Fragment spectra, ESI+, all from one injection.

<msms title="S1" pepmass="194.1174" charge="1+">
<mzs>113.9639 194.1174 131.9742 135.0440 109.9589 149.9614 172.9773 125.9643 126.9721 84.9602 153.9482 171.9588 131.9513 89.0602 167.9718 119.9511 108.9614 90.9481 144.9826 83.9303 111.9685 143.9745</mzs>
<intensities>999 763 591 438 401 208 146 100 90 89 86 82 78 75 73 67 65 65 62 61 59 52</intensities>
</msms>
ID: Tentative composition C11H16NO2+. Some main peaks are unassigned, so the spectrum may be mixed. Eluted at 11.1 min.

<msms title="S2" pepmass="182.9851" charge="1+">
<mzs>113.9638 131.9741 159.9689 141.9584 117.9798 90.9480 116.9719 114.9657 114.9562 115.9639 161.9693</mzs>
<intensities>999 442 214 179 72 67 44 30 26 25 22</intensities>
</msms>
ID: Likely inorganic or metal-containing ion. Confidence 0.80. Eluted at 11.1 min.

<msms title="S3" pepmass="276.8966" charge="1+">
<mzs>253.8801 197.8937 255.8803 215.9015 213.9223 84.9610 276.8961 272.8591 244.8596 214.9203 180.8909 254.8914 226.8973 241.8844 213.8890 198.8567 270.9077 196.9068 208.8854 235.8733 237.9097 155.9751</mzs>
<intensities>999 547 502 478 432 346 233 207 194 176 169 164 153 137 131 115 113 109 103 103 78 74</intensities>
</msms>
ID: Likely inorganic or metal-containing ion. Confidence 0.80. Eluted at 11.1 min.

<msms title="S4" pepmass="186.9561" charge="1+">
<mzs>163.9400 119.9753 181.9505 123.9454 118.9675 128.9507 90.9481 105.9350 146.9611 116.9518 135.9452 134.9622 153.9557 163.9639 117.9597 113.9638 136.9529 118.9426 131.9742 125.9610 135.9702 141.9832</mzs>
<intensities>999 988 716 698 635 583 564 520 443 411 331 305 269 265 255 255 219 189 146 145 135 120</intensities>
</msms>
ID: Likely inorganic or metal-containing ion. Confidence 0.80. Eluted at 11.1 min.

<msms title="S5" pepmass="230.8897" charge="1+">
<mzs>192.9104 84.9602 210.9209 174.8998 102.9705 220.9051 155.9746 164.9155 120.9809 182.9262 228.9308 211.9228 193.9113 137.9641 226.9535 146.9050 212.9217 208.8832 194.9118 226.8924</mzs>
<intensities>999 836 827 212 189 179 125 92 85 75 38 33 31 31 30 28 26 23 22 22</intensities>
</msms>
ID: Likely inorganic or metal-containing ion. Confidence 0.80. Eluted at 11.2 min.

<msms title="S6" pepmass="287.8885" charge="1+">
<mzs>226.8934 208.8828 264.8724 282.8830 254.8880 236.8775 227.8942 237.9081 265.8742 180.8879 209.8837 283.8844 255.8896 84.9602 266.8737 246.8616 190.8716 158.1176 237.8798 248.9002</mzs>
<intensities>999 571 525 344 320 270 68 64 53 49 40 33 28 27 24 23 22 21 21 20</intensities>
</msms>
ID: Likely inorganic or metal-containing ion. Confidence 0.80. Eluted at 11.2 min.

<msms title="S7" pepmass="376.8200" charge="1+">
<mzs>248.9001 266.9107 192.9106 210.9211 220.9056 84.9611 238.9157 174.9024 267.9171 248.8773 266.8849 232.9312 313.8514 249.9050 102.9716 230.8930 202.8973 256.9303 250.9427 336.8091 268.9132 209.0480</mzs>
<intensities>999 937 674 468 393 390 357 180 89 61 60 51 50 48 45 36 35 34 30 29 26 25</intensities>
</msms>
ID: Likely inorganic or metal-containing ion. Confidence 0.80. Eluted at 11.2 min.

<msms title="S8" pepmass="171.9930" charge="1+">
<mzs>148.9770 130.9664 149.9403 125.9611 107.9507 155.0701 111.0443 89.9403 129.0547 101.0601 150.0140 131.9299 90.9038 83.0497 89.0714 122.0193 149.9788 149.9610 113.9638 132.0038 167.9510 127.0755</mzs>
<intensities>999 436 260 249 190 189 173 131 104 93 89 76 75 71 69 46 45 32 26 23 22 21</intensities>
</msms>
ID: Likely inorganic or metal-containing ion. Confidence 0.80. Eluted at 11.3 min.

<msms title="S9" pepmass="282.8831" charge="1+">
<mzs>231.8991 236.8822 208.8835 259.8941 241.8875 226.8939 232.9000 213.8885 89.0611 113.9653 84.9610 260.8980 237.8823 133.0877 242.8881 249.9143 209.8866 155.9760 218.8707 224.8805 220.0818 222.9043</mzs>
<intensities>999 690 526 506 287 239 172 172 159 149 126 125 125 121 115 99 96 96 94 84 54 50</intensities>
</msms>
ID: Likely inorganic or metal-containing ion. Confidence 0.80. Eluted at 11.3 min.

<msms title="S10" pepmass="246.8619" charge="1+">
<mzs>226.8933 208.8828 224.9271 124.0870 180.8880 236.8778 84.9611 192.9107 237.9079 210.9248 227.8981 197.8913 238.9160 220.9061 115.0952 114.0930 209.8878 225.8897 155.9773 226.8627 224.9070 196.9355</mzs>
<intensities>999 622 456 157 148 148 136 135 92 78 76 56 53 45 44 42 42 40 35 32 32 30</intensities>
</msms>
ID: Likely inorganic or metal-containing ion. Confidence 0.80. Eluted at 11.3 min.

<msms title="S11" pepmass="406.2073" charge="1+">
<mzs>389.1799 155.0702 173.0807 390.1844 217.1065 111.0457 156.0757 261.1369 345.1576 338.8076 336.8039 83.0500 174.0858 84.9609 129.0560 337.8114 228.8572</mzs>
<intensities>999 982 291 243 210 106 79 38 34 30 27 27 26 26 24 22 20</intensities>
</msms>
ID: Tentatively 1,4,7,14,17-pentaoxacyclotricosane-8,13,18,23-tetrone, O=C1CCCCC(=O)OCCOC(=O)CCCCC(=O)OCCOCCO1 or a related isomer (C18H28O9, [M+NH4]+). Class: Carboxylic acids and derivatives. Confidence 0.53. Eluted at 11.3 min.
Ranked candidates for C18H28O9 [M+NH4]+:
  1,4,7,14,17-pentaoxacyclotricosane-8,13,18,23-tetrone, O=C1CCCCC(=O)OCCOC(=O)CCCCC(=O)OCCOCCO1 (0.49)
  something else (0.51)
Peak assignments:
  111.0457: C6H7O2+
  173.0807: C8H13O4+
  217.1065: C10H17O5+ (loss of C8H15NO4)
  389.1799: C18H29O9+ (loss of NH3)

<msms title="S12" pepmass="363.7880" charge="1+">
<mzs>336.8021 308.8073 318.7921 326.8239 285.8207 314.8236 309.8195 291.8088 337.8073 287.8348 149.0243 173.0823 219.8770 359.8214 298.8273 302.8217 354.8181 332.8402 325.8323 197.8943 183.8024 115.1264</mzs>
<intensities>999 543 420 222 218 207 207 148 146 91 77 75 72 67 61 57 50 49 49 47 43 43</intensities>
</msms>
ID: Likely inorganic or metal-containing ion. Confidence 0.80. Eluted at 11.3 min.

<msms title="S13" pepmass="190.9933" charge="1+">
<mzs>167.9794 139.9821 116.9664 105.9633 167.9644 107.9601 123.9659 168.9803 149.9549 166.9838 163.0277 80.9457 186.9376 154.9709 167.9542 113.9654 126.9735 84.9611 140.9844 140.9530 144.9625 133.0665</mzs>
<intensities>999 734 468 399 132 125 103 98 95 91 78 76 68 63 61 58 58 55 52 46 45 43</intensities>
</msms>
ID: Likely inorganic or metal-containing ion. Confidence 0.80. Eluted at 11.3 min.

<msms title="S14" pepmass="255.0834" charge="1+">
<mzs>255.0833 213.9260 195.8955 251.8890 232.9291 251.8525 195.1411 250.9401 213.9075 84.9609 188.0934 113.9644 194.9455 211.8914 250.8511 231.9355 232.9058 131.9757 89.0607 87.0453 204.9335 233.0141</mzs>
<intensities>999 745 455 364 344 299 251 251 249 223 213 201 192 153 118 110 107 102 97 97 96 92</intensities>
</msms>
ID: Likely inorganic or metal-containing ion. Confidence 0.80. Eluted at 11.4 min.

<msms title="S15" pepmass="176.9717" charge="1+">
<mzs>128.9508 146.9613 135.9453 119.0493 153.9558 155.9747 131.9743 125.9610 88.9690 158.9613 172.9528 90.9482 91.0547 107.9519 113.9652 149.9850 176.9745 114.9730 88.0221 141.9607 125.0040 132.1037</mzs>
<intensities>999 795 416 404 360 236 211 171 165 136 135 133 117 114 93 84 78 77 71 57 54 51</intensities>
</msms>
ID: Likely inorganic or metal-containing ion. Confidence 0.80. Eluted at 11.4 min.

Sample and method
Sample origin: Homo sapiens
MS platform: Q Exactive
Preparation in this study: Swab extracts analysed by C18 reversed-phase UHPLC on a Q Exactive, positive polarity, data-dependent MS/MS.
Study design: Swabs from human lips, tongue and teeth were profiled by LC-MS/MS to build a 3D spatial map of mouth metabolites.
Method: C18 RP-UHPLC, Q Exactive, positive mode
Material: mouth swab
Data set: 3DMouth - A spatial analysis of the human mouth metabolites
Tags: Human, Swab, Mouth, Teeth
